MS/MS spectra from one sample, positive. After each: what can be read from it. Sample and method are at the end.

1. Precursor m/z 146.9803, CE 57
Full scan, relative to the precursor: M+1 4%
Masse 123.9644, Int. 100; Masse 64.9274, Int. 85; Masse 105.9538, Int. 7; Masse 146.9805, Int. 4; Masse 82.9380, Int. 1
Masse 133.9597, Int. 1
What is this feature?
Reads as inorganic or metal-containing ion. Estimated probability 0.80. Observed at 1.1 min.

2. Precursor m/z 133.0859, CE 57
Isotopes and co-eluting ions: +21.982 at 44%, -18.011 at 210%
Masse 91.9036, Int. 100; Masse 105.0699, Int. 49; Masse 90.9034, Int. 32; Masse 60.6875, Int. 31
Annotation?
The ion is C6H13O3+. A better scan would help confirm this. Much of the strong signal is not assigned to this ion. Observed at 1.1 min.

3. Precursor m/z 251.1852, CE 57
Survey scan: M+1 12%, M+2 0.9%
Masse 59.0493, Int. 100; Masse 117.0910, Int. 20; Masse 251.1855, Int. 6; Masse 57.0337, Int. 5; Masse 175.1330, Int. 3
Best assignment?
Tentatively Tetrapropylene glycol, CC(O)COC(C)COC(C)COC(C)CO (C12H26O5, [M+H]+). Likely class: Organooxygen compounds. Estimated probability 0.54. Observed at 1.1 min.
Possible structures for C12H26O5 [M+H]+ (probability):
  54% Tetrapropylene glycol, CC(O)COC(C)COC(C)COC(C)CO
  7% CC(O)COCC(C)OC(C)COCC(C)O
  6% 1-[2-[2-(2-hydroxypropoxy)propoxy]propoxy]propan-2-ol, CC(O)COCC(C)OCC(C)OCC(C)O
  4% 3-[3-[3-(3-hydroxypropoxy)propoxy]propoxy]propan-1-ol, OCCCOCCCOCCCOCCCO
  29% none of these
Peak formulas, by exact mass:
  57.0337 C3H5O+ loss of C9H22O4
  59.0493 C3H7O+ loss of C9H20O4
  117.0910 C6H13O2+ loss of C6H14O3
  251.1855 C12H27O5+ precursor

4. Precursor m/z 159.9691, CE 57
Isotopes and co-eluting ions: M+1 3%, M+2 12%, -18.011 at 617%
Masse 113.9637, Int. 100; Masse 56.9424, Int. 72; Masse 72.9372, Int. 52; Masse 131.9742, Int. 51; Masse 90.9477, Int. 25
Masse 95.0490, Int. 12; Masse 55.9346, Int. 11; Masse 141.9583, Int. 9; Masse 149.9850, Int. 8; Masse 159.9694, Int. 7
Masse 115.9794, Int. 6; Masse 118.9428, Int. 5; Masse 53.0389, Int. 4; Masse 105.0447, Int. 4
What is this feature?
Reads as inorganic or metal-containing ion. Estimated probability 0.80. Observed at 1.1 min.

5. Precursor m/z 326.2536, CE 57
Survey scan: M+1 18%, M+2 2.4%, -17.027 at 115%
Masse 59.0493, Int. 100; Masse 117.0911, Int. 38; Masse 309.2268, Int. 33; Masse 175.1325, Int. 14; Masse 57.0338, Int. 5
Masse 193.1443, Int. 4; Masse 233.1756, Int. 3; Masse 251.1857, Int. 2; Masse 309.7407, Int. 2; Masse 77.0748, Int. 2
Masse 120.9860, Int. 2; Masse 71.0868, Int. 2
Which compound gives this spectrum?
Likely PPG (5), CC(O)COC(C)COC(C)COC(C)COC(C)CO (C15H32O6, [M+NH4]+). Likely class: Organooxygen compounds. Estimated probability 0.71. Observed at 1.1 min.
Possible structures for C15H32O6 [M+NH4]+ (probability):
  71% PPG (5), CC(O)COC(C)COC(C)COC(C)COC(C)CO
  9% OCCCOCCCOCCCOCCCOCCCO
  3% CC(O)COCC(C)OC(C)COCC(C)OC(C)CO
  17% none of these
Peak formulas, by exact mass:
  57.0338 C3H5O+
  59.0493 C3H7O+
  117.0911 C6H13O2+
  175.1325 C9H19O3+ loss of C6H17NO3
  193.1443 C9H21O4+ loss of C6H15NO2
  309.2268 C15H33O6+ loss of NH3

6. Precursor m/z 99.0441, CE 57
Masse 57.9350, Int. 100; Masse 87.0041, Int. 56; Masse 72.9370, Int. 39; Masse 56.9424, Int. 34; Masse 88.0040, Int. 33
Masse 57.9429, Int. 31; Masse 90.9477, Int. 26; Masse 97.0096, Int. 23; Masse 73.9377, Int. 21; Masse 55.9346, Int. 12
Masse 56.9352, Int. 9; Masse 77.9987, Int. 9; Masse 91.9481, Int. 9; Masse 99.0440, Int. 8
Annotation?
The ion is C5H7O2+. May be an in-source fragment. Much of the strong signal is not assigned to this ion. The spectrum may be mixed. Observed at 1.1 min.

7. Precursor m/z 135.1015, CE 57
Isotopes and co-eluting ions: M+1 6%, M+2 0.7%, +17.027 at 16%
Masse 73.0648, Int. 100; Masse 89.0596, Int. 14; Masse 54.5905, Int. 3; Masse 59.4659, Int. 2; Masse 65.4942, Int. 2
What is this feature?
Likely 2-(2-Ethoxyethoxy)ethanol, CCOCCOCCO (C6H14O3, [M+H]+). Likely class: Organooxygen compounds. Estimated probability 0.80. Observed at 1.1 min.
Possible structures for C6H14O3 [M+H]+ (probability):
  80% 2-(2-Ethoxyethoxy)ethanol, CCOCCOCCO
  20% none of these
Peak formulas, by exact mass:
  73.0648 C4H9O+ loss of C2H6O2
  89.0596 C4H9O2+ loss of C2H6O

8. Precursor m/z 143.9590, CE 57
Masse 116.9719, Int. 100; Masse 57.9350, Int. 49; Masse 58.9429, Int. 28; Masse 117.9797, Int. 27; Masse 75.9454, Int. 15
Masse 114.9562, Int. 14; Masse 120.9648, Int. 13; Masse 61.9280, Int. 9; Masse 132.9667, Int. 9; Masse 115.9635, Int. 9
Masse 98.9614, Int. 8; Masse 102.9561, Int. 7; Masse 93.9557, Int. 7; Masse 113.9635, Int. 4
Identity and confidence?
Reads as inorganic or metal-containing ion. Estimated probability 0.80. Observed at 1.1 min.

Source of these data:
Sample origin: Homo sapiens; Rickettsia parkeri
Instrument: Thermo Q Exactive HF hybrid Orbitrap
Material: A549 cells
Treatment: Rickettsia parkeri infection
Time: 4 days
Strain: A549
Sample metadata: genotype: Rickettsia parkeri & human
Study: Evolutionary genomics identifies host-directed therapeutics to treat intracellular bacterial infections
